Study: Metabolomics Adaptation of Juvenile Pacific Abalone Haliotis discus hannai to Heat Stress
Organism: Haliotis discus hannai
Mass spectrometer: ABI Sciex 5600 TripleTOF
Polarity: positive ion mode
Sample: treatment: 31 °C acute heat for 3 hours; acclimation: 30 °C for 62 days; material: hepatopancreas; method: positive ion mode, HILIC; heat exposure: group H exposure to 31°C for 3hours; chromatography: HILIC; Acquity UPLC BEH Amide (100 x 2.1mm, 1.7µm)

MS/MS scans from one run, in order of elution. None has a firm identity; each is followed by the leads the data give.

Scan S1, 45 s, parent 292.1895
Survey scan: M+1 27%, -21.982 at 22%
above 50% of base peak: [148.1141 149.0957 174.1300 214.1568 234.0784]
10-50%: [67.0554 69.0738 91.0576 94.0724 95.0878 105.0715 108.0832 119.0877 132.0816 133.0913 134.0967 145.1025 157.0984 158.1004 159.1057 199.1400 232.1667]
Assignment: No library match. No confident formula. Low-mass fragments fit 145.1025 C11H13+, 108.0832 C7H10N+, 105.0715 C8H9+, 95.0878 C7H11+, 67.0554 C5H7+.

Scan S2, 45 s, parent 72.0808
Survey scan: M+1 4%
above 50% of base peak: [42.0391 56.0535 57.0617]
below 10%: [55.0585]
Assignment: Ion formula C4H10N+; adduct and structure open. Possibly formed in the source. Much of the strong signal is not assigned to this ion.

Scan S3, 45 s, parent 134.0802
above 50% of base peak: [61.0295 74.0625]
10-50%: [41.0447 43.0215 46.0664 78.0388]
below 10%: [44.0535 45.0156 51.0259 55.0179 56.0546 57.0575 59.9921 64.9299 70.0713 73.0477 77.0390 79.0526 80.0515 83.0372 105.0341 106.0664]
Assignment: Tentative composition C5H12NO3+. Much of the strong signal is not assigned to this ion.

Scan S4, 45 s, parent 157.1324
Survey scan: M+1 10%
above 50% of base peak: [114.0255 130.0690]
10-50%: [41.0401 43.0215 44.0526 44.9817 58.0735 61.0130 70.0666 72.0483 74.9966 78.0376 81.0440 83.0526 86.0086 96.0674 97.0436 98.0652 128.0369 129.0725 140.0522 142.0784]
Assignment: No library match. No confident formula.

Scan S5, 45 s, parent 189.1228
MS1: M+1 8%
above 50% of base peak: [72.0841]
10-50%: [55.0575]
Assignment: Tentative composition C8H17N2O3+. The call may need more than this one scan. Much of the strong signal is not assigned to this ion.

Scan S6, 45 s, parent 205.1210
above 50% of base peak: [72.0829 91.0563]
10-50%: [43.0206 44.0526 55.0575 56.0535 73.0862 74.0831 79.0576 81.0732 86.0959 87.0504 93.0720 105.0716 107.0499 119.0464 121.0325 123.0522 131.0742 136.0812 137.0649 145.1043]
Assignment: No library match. No confident formula. Low-mass fragments fit 93.0720 C7H9+, 86.0959 C5H12N+, 72.0829 C4H10N+. Possible markers: 86.0959 (leucine or isoleucine immonium).

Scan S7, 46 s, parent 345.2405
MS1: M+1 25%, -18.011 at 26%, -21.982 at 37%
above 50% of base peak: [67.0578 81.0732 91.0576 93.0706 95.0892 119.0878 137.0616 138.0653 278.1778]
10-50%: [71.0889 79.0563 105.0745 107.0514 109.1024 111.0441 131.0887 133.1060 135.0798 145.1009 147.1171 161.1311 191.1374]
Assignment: Tentative composition C22H33O3+. The call may need more than this one scan. Much of the strong signal is not assigned to this ion.

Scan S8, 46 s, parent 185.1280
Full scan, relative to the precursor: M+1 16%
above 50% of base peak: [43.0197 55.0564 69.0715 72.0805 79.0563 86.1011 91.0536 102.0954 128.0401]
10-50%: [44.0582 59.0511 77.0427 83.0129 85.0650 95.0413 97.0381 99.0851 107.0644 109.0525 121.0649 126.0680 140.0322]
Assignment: Tentative composition C9H17N2O2+. The call may need more than this one scan. Much of the strong signal is not assigned to this ion.

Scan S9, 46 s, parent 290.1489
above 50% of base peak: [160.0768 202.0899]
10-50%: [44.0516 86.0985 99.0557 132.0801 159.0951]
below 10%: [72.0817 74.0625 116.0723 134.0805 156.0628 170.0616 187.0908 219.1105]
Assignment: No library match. No confident formula. Low-mass fragments fit 116.0723 C5H10NO2+, 86.0985 C5H12N+, 72.0817 C4H10N+. Possible markers: 86.0985 (leucine or isoleucine immonium).

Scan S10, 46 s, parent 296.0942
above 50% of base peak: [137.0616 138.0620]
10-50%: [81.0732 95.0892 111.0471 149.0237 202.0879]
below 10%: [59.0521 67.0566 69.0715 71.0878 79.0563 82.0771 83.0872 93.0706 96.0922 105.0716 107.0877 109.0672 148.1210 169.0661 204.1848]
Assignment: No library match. No confident formula. Low-mass fragments fit 109.0672 C7H9O+, 107.0877 C8H11+, 105.0716 C8H9+, 93.0706 C7H9+, 83.0872 C6H11+, 79.0563 C6H7+.

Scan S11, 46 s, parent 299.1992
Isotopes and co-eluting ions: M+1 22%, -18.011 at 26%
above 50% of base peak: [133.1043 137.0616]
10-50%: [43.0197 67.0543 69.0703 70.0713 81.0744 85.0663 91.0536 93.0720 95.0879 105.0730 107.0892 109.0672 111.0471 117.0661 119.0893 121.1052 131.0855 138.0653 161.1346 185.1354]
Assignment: Ion formula C20H27O2+; adduct and structure open. Much of the strong signal is not assigned to this ion.

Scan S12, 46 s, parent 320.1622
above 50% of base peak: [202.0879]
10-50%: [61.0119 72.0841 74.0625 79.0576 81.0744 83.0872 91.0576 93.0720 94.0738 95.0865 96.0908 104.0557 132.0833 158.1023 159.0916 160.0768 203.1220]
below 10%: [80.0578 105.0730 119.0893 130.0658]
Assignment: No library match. No confident formula. Low-mass fragments fit 95.0865 C7H11+, 93.0720 C7H9+, 83.0872 C6H11+.

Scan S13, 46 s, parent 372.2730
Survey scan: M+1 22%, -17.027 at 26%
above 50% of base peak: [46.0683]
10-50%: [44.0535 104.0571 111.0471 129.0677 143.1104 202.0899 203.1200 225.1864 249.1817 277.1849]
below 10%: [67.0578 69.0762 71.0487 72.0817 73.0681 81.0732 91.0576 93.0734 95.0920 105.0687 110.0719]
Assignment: Tentative composition C20H38NO5+. The call may need more than this one scan. Much of the strong signal is not assigned to this ion.

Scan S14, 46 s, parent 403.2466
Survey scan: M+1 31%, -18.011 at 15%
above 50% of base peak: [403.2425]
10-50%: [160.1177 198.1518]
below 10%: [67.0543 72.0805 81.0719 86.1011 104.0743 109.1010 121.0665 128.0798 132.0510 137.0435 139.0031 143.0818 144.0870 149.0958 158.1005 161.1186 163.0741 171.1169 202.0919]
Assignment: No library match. No confident formula. Low-mass fragments fit 81.0719 C6H9+, 72.0805 C4H10N+.

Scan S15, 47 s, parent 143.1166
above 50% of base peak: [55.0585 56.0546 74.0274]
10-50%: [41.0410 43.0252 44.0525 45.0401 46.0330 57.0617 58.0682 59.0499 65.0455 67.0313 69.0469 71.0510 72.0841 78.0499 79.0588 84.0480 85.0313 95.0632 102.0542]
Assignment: Tentative composition C7H15N2O+. The call may need more than this one scan. Much of the strong signal is not assigned to this ion.

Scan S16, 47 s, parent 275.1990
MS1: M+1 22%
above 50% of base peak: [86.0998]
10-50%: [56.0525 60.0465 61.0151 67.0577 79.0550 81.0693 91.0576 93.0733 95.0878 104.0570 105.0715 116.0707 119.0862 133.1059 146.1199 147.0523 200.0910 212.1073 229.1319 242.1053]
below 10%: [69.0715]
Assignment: Ion formula C18H27O2+; adduct and structure open. This ion alone may not settle the call. Much of the strong signal is not assigned to this ion.

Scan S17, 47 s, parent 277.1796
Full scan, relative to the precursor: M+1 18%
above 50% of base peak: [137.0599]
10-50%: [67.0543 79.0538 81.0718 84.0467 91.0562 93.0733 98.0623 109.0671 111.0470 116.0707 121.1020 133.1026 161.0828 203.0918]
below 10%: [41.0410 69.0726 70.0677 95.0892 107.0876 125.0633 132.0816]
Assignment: Tentative composition C17H25O3+.
Fragment ions: 67.0543 C5H7+; 79.0538 C6H7+; 81.0718 C6H9+; 91.0562 C7H7+; 107.0876 C8H11+; 109.0671 C7H9O+; 121.1020 C9H13+; 133.1026 C10H13+; 137.0599 C8H9O2+

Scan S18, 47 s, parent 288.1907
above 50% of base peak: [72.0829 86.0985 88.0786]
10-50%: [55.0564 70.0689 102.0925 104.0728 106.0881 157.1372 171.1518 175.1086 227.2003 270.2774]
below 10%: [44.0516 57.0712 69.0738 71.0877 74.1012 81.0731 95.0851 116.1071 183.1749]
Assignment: Ion C13H26N3O4+, likely [M+CH3CN+H]+ of C11H22N2O4; structure open. This ion alone may not settle the call.
Fragment ions: 57.0712 C4H9+; 72.0829 C4H10N+; 86.0985 C5H12N+; 102.0925 C5H12NO+; 104.0728 C4H10NO2+; 106.0881 C4H12NO2+; 116.1071 C6H14NO+; 171.1518 C9H19N2O+; 175.1086 C7H15N2O3+; 183.1749 C12H23O+

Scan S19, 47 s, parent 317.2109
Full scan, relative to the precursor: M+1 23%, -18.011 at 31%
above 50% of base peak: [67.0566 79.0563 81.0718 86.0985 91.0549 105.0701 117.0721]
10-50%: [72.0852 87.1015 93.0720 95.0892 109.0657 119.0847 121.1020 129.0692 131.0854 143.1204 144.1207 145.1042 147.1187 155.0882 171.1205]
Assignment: Tentative composition C20H29O3+. This ion alone may not settle the call.
Fragment ions: 79.0563 C6H7+; 81.0718 C6H9+; 91.0549 C7H7+; 93.0720 C7H9+; 105.0701 C8H9+; 109.0657 C7H9O+; 117.0721 C9H9+; 121.1020 C9H13+; 131.0854 C10H11+; 147.1187 C11H15+; 155.0882 C12H11+

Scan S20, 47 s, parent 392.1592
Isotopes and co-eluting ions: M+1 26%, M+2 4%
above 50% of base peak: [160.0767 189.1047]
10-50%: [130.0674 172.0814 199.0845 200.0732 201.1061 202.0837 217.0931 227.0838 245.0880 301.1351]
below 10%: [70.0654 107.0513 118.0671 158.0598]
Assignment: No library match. Candidate ion formulas, none certain: C19H26N3O4S+ (score 0.13, explains 100%).

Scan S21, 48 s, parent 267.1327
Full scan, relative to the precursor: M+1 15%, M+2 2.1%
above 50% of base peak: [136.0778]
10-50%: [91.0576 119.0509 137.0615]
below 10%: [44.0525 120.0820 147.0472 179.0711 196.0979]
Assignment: [M+H]+ of C13H18N2O4; a weak lead is COC(=O)C(Cc1ccc(O)cc1)NC(=O)C(C)N or something close to it.
Chance of each structure for C13H18N2O4 [M+H]+: COC(=O)C(Cc1ccc(O)cc1)NC(=O)C(C)N 60%; CNCC(=O)NC(Cc1ccc(O)cc1)C(=O)OC 4%; something else 36%
Fragment ions: 119.0509 C8H7O+; 120.0820 C8H10N+; 136.0778 C8H10NO+; 137.0615 C8H9O2+; 179.0711 C10H11O3+ loss of C3H8N2O

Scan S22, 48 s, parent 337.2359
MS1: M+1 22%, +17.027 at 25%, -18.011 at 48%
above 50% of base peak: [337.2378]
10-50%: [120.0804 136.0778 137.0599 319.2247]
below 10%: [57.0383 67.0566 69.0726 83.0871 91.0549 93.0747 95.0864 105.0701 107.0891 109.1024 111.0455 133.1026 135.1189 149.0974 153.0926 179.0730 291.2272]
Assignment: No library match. No confident formula. Low-mass fragments fit 135.1189 C10H15+, 133.1026 C10H13+, 109.1024 C8H13+, 95.0864 C7H11+, 83.0871 C6H11+.
